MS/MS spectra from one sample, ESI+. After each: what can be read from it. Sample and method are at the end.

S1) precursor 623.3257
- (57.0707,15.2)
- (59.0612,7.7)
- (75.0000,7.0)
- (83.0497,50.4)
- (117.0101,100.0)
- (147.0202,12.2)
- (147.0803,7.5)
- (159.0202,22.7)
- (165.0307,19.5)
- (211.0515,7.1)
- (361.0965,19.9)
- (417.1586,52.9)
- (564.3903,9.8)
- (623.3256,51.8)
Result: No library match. No formula scored well. Small ions: 147.0803 C10H11O+, 83.0497 C5H7O+. Observed at 7.2 min.

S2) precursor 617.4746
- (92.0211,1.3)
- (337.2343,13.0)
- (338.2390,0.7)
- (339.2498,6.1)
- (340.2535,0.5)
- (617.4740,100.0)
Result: Ion formula probably C36H66NaO6+. Observed at 7.4 min.

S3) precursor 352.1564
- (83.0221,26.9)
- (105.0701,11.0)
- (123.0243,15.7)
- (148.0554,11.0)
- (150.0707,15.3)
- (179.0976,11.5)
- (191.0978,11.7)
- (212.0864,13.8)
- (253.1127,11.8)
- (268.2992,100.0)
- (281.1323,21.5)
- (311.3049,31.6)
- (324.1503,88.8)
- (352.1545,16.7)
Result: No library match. No formula scored well. Small ions: 105.0701 C8H9+. Observed at 7.3 min.

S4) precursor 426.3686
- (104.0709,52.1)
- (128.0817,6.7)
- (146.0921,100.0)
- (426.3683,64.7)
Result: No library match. No formula scored well. Small ions: 128.0817 C5H10N3O+, 104.0709 C4H10NO2+. Observed at 7.4 min.

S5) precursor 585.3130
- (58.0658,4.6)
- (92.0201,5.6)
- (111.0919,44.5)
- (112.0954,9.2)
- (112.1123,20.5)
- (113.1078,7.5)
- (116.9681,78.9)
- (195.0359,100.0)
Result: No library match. No formula scored well. Small ions: 113.1078 C6H13N2+, 112.1123 C7H14N+, 111.0919 C6H11N2+. Observed at 7.4 min.

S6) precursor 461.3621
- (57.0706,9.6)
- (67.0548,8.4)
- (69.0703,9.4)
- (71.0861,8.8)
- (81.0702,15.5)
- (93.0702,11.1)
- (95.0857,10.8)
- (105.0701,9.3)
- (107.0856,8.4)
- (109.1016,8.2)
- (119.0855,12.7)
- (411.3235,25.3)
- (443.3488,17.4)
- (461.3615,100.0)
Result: Peaks explained: 119.0855 C9H11+, 81.0702 C6H9+. Ion formula C29H49O4+; adduct and structure open. (p = 0.98). Observed at 7.5 min.

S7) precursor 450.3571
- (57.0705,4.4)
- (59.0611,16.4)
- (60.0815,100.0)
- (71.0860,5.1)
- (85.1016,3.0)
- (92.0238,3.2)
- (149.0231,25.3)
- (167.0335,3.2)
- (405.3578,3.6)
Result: Ion formula probably C27H48NO4+. Another ion of the same compound would help confirm this. (p = 0.77). Observed at 7.4 min.

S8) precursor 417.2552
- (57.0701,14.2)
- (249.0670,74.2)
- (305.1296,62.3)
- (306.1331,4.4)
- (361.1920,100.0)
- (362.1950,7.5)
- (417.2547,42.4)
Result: Likely formula C25H37O3P ([M+H]+, ion C25H38O3P+). Observed at 7.5 min.

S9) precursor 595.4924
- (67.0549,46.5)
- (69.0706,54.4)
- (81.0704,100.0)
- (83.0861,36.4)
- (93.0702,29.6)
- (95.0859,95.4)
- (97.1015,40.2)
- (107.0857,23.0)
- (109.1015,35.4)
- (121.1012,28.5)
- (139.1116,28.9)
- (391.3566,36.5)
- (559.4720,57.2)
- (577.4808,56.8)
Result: Peaks explained: 559.4720 C36H63O4+, 97.1015 C7H13+, 95.0859 C7H11+, 81.0704 C6H9+, 69.0706 C5H9+, 67.0549 C5H7+. Ion formula probably C36H67O6+. (p = 0.88). Observed at 7.4 min.

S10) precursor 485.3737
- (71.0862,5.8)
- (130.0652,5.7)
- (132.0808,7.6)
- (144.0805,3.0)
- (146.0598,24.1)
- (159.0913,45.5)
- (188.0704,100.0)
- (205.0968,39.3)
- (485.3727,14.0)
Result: Fragment formulas: 205.0968 C11H13N2O2+, 188.0704 C11H10NO2+, 159.0913 C10H11N2+, 146.0598 C9H8NO+. [M+H]+ of C30H48N2O3; a weak lead is 3-(1H-indol-3-yl)-2-(nonadecanoylamino)propanoic acid, CCCCCCCCCCCCCCCCCCC(=O)NC(Cc1c[nH]c2ccccc12)C(=O)O or something close to it. The candidate was generated in silico. Likely class: Carboxylic acids and derivatives. (p = 0.82). Observed at 7.2 min.
Possible structures for C30H48N2O3 [M+H]+ (probability): 3-(1H-indol-3-yl)-2-(nonadecanoylamino)propanoic acid, CCCCCCCCCCCCCCCCCCC(=O)NC(Cc1c[nH]c2ccccc12)C(=O)O (in silico) 82%; something else 18%

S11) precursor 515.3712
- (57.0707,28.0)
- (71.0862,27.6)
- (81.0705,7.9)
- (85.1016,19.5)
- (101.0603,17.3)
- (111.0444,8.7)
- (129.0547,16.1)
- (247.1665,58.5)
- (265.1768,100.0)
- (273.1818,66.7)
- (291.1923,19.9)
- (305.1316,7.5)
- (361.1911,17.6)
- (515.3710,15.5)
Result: Fragments: 247.1665 C14H24NaO2+, 85.1016 C6H13+, 71.0862 C5H11+, 57.0707 C4H9+. Likely formula C30H52O5 ([M+Na]+, ion C30H52NaO5+). Observed at 7.4 min.

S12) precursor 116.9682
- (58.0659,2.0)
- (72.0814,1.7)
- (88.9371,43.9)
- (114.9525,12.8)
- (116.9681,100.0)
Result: Likely inorganic or metal-containing ion. (p = 0.80). Observed at 7.3 min.

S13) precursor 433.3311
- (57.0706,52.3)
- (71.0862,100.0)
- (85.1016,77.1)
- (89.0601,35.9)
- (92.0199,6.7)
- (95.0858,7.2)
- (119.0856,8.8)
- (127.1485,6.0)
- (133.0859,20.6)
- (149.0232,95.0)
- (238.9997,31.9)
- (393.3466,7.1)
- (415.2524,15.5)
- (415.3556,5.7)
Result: Likely formula C27H44O4 ([M+H]+, ion C27H45O4+). Likely class: Benzene and substituted derivatives. (p = 0.87). Observed at 7.3 min.
Possible structures for C27H44O4 [M+H]+ (probability): CC(C)CCCCCCCOC(=O)c1ccccc1C(=O)OCCCCCCC(C)C 14%; 2-O-decyl 1-O-nonyl benzene-1,2-dicarboxylate, CCCCCCCCCCOC(=O)c1ccccc1C(=O)OCCCCCCCCC 9%; something else 77%

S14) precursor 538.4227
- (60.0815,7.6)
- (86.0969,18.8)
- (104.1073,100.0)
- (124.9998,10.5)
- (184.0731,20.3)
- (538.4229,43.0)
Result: Peaks explained: 184.0731 C5H15NO4P+, 124.9998 C2H6O4P+, 104.1073 C5H14NO+, 86.0969 C5H12N+. Likely formula C28H60NO6P ([M+H]+, ion C28H61NO6P+). Likely class: Glycerophospholipids. (p = 0.88). Observed at 7.2 min.

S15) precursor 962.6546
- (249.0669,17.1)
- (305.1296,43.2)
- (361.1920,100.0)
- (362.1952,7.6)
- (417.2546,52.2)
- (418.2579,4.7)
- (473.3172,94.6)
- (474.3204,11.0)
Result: Ion formula probably C58H94NO6P2+. Likely class: Benzene and substituted derivatives. Another ion of the same compound would help confirm this. (p = 0.74). Observed at 7.5 min.

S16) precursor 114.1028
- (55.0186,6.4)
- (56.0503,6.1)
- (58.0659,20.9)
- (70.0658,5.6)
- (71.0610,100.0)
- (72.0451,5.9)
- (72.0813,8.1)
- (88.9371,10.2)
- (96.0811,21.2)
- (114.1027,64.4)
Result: Fragments: 72.0813 C4H10N+, 71.0610 C3H7N2+, 58.0659 C3H8N+. Likely formula C5H11N3 ([M+H]+, ion C5H12N3+). (p = 0.73). Observed at 7.2 min.

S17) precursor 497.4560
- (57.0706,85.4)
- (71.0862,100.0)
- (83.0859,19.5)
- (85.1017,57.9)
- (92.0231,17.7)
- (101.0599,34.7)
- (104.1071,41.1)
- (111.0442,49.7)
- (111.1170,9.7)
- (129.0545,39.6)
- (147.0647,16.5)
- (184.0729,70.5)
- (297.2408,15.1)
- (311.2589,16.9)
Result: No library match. No formula scored well. Small ions: 111.0442 C6H7O2+, 85.1017 C6H13+, 71.0862 C5H11+. Observed at 7.3 min.

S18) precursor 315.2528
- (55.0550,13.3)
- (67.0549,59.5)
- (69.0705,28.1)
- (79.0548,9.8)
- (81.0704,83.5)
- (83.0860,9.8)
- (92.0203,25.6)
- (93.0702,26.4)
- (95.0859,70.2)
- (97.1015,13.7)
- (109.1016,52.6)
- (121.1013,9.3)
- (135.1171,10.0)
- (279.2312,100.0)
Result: Peaks explained: 95.0859 C7H11+, 81.0704 C6H9+. Ion formula C18H35O4+; adduct and structure open. (p = 1.00). Observed at 7.4 min.

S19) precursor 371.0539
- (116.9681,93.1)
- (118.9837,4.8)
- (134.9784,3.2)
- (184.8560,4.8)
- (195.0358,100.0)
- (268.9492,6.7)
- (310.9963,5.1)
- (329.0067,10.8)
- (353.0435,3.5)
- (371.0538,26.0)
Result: Likely metal adduct ion. (p = 0.78). Observed at 7.4 min.

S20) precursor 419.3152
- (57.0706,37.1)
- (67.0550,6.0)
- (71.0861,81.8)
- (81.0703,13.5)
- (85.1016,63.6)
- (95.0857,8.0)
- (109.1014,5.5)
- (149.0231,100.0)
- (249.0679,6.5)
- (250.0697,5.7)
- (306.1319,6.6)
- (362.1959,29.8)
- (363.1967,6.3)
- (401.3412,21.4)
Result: Assigned ions: 149.0231 C8H5O3+, 71.0861 C5H11+. Likely formula C26H42O4 ([M+H]+, ion C26H43O4+). Likely class: Benzene and substituted derivatives. (p = 0.96). Observed at 7.4 min.
Possible structures for C26H42O4 [M+H]+ (probability): Diisononyl phthalate, CC(C)CCCCCCOC(=O)c1ccccc1C(=O)OCCCCCCC(C)C 30%; Bis(3,5,5-trimethylhexyl) phthalate, CC(CCOC(=O)c1ccccc1C(=O)OCCC(C)CC(C)(C)C)CC(C)(C)C 4%; something else 66%

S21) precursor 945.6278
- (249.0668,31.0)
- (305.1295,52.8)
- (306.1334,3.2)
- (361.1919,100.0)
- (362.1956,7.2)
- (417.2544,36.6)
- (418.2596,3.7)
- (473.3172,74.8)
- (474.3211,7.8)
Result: Ion formula probably C58H91O6P2+. Another ion of the same compound would help confirm this. (p = 0.63). Observed at 7.5 min.

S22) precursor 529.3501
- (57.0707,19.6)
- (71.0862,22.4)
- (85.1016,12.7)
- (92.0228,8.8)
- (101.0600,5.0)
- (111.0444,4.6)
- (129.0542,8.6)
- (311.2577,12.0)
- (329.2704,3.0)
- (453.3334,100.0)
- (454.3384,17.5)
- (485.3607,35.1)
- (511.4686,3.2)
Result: Ion formula probably C30H50NaO6+. Another ion of the same compound would help confirm this. Observed at 7.2 min.

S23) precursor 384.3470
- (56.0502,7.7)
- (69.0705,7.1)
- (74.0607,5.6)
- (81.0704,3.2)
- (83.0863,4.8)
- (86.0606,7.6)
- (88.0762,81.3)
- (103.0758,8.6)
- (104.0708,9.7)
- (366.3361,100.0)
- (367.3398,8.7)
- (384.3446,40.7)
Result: Likely formula C23H45NO3 ([M+H]+, ion C23H46NO3+). Observed at 7.4 min.

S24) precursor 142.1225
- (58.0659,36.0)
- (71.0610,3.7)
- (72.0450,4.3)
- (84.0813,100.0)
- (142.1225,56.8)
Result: Assigned ions: 84.0813 C5H10N+, 72.0450 C3H6NO+, 58.0659 C3H8N+. Likely formula C8H15NO ([M+H]+, ion C8H16NO+). (p = 0.72). Observed at 7.2 min.

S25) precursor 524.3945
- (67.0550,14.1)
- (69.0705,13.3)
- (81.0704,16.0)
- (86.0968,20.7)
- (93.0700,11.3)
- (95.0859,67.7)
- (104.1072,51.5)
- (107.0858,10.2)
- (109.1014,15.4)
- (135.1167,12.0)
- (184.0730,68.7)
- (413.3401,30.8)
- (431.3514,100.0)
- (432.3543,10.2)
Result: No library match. No formula scored well. Small ions: 104.1072 C5H14NO+, 95.0859 C7H11+, 86.0968 C5H12N+. Commonly read as 104.1072 (choline), though other structures fit. Observed at 7.2 min.

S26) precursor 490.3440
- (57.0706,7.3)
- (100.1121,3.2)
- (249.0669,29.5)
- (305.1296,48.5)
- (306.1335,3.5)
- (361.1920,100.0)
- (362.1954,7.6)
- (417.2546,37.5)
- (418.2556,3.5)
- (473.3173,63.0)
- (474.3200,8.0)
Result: Ion formula probably C29H49NO3P+. A better scan would help confirm this. Observed at 7.5 min.

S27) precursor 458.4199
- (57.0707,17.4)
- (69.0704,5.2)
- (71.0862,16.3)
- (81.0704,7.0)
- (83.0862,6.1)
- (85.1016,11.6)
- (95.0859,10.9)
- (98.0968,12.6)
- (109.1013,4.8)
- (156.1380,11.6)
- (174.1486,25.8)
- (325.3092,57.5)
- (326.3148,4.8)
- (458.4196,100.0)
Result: Fragment formulas: 174.1486 C9H20NO2+, 98.0968 C6H12N+, 71.0862 C5H11+, 57.0707 C4H9+. Ion formula C27H56NO4+; adduct and structure open. Likely class: Fatty Acyls. (p = 0.98). Observed at 7.4 min.

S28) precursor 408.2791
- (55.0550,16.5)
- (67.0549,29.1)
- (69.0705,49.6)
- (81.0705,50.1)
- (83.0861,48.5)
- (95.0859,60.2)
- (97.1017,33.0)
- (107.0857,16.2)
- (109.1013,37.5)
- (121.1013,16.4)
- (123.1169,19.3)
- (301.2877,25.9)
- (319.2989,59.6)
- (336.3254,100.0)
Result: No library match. No formula scored well. Small ions: 95.0859 C7H11+, 81.0705 C6H9+, 69.0705 C5H9+. Observed at 7.4 min.

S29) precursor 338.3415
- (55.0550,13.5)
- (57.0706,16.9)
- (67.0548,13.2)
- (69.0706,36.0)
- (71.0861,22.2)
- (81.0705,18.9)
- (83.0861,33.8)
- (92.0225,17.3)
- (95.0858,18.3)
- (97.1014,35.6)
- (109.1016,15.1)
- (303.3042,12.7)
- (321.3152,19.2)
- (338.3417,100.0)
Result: Assigned ions: 97.1014 C7H13+, 83.0861 C6H11+, 71.0861 C5H11+, 69.0706 C5H9+. Tentatively the lipid FA 22:1 amide (C22H43NO, [M+H]+). (p = 0.56). Observed at 7.4 min.

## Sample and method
Source: Homo sapiens
Acquired on: Q-Exactive MS
Study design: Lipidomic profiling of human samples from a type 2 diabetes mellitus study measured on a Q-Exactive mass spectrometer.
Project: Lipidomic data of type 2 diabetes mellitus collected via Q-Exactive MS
